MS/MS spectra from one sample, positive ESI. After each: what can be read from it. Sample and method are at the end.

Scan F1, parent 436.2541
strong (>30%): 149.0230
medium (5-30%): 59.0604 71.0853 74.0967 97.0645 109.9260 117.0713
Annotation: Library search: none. Formula: undetermined. Low-mass fragments fit 97.0645 C6H9O+, 74.0967 C4H12N+, 71.0853 C5H11+, 59.0604 C2H7N2+. The spectrum may be mixed. Elutes at 6.2 min. Collision energy 30.

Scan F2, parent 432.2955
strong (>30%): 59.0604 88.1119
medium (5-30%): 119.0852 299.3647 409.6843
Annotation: Tentative composition C22H42NO7+. This scan alone may not settle the call. The spectrum may be mixed. Elutes at 6.2 min. Collision energy 30.
Peak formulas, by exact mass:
  88.1119 C5H14N+
  119.0852 C9H11+

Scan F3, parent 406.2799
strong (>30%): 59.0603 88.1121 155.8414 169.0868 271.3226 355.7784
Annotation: Tentative composition C20H40NO7+. This scan alone may not settle the call. Much of the strong signal is not assigned to this ion. The spectrum may be mixed. Elutes at 6.2 min. Collision energy 30.

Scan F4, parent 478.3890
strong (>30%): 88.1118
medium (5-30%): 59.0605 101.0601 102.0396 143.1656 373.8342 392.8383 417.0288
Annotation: Tentative composition C29H52NO4+. The spectrum may be mixed. Elutes at 6.2 min. Collision energy 30.
Peak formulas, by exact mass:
  88.1118 C5H14N+
  101.0601 C5H9O2+

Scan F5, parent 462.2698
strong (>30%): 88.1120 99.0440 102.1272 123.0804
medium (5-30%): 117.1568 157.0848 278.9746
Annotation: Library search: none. Formula: undetermined. Low-mass fragments fit 123.0804 C8H11O+, 102.1272 C6H16N+, 99.0440 C5H7O2+, 88.1120 C5H14N+. The spectrum may be mixed. Elutes at 6.2 min. Collision energy 30.

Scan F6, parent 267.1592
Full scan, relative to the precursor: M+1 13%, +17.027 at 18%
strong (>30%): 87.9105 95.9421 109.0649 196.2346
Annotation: Tentative composition C15H23O4+. This scan alone may not settle the call. Much of the strong signal is not assigned to this ion. Elutes at 6.2 min. Collision energy 30.

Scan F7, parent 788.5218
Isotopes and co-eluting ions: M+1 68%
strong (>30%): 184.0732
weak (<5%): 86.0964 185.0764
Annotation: Tentative composition C45H75NO8P+. Class: Glycerophospholipids. This scan alone may not settle the call. Elutes at 6.2 min. Collision energy 30.
Peak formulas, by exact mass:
  184.0732 C5H15NO4P+

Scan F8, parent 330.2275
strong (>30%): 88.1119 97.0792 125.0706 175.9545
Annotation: Tentative composition C17H32NO5+. This scan alone may not settle the call. Much of the strong signal is not assigned to this ion. The spectrum may be mixed. Elutes at 6.2 min. Collision energy 30.

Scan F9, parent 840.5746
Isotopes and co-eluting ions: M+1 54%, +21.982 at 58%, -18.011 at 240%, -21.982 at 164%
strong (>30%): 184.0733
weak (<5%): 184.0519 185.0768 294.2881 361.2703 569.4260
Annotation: Tentative composition C46H83NO10P+. Elutes at 6.2 min. Collision energy 30.
Peak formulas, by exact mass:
  184.0733 C5H15NO4P+

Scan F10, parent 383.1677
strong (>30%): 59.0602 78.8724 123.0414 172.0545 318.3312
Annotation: Tentative composition C17H28NaO8+. Another ion of the same compound would help confirm this. The spectrum may be mixed. Elutes at 6.2 min. Collision energy 30.

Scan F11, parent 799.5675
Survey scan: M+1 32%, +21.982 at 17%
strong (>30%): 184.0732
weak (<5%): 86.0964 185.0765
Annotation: Likely the lipid PC 36:4;O (C44H80NO9P, [M+H]+). The selected precursor is its M+1 isotope peak. Elutes at 6.2 min. Collision energy 30.

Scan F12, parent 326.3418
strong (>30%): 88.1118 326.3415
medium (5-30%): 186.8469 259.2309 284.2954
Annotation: Composition C21H44NO+; not identified further. The spectrum may be mixed. Elutes at 6.2 min. Collision energy 30.

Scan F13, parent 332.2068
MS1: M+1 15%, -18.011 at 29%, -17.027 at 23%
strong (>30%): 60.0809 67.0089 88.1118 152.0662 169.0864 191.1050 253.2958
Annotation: Tentative composition C16H30NO6+. This scan alone may not settle the call. Elutes at 6.2 min. Collision energy 30.
Peak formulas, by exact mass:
  60.0809 C3H10N+
  88.1118 C5H14N+
  169.0864 C9H13O3+

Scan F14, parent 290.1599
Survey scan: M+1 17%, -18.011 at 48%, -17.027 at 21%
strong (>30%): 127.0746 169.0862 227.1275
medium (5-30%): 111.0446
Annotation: Tentative composition C13H24NO6+. Elutes at 6.2 min. Collision energy 30.
Peak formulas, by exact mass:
  111.0446 C6H7O2+
  127.0746 C7H11O2+
  169.0862 C9H13O3+
  227.1275 C12H19O4+ loss of CH5NO2

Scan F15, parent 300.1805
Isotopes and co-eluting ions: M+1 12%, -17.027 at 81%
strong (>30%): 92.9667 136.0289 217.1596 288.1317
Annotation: Tentative composition C15H26NO5+. This scan alone may not settle the call. Much of the strong signal is not assigned to this ion. Elutes at 6.2 min. Collision energy 30.

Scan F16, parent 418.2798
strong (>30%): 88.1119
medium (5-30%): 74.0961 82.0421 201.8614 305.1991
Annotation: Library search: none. Tentative formulas, best first: C21H40NO7+, score 0.30. Low-mass fragments fit 88.1119 C5H14N+, 74.0961 C4H12N+. The spectrum may be mixed. Elutes at 6.2 min. Collision energy 30.

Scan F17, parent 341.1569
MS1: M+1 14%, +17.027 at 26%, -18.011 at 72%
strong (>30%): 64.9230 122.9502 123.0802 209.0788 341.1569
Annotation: Tentative composition C15H26NaO7+. Elutes at 6.2 min. Collision energy 30.
Peak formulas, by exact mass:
  123.0802 C8H11O+
  209.0788 C9H14NaO4+
  341.1569 C15H26NaO7+ (precursor)

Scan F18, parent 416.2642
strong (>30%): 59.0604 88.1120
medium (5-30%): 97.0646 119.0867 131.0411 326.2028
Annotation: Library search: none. Formula: undetermined. Low-mass fragments fit 97.0646 C6H9O+, 88.1120 C5H14N+, 59.0604 C2H7N2+. The spectrum may be mixed. Elutes at 6.2 min. Collision energy 30.

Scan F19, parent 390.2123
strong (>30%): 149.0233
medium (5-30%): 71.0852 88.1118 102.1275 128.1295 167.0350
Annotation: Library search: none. Formula: undetermined. Low-mass fragments fit 102.1275 C6H16N+, 88.1118 C5H14N+, 71.0852 C5H11+. The spectrum may be mixed. Elutes at 6.2 min. Collision energy 30.

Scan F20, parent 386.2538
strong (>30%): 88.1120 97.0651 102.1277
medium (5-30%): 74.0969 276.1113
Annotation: Tentative composition C20H36NO6+. This scan alone may not settle the call. The spectrum may be mixed. Elutes at 6.2 min. Collision energy 30.
Peak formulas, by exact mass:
  74.0969 C4H12N+
  88.1120 C5H14N+
  97.0651 C6H9O+
  102.1277 C6H16N+

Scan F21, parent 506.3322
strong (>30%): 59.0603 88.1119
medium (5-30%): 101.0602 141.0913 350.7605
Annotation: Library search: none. Formula: undetermined. Low-mass fragments fit 88.1119 C5H14N+, 59.0603 C2H7N2+. The spectrum may be mixed. Elutes at 6.2 min. Collision energy 30.

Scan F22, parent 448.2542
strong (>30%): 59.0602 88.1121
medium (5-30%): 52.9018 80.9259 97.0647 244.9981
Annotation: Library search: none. Formula: undetermined. Low-mass fragments fit 97.0647 C6H9O+, 88.1121 C5H14N+, 59.0602 C2H7N2+. The spectrum may be mixed. Elutes at 6.2 min. Collision energy 30.

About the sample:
Organism or sample type: Caenorhabditis elegans
Acquired on: Thermo Orbitrap ID-X Tribrid
Genotype: osm-8(dr170) mutant
Method: positive mode lipidomics, C18
Time: day 1 adult
Medium: NGM plates with OP50, 51 mM NaCl
Material: whole worms (day 1 adults)
Sample metadata: sample source: C.Elegans tissue
Study: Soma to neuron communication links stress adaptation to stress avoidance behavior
